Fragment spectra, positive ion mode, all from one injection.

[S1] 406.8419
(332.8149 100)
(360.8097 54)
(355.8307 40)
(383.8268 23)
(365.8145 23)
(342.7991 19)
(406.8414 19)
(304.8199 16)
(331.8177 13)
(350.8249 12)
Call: Reads as inorganic or metal-containing ion. Retention time: 12.1 min.

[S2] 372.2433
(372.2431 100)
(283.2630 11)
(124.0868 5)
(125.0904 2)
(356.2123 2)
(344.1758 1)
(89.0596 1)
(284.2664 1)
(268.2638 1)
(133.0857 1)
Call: Ion formula probably C25H30N3+. Retention time: 12.2 min.

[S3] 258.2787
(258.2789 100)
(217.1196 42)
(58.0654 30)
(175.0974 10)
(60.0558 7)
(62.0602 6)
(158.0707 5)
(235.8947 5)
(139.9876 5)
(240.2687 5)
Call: Ion formula probably C16H36NO+. Retention time: 12.1 min.

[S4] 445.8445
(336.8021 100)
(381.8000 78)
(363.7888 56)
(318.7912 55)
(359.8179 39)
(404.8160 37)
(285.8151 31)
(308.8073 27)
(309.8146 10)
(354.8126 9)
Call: Reads as inorganic or metal-containing ion. Retention time: 12.4 min.

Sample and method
Source given for the study: built environment
MS platform: Q Exactive
Study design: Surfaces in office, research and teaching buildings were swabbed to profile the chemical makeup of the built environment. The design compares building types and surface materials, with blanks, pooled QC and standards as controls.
Sample: method: C18 positive ESI Q Exactive Plus; material: linoleum surface swab; setting: office building; extract: 50% ethanol; surface location: elevatorFloor
Study: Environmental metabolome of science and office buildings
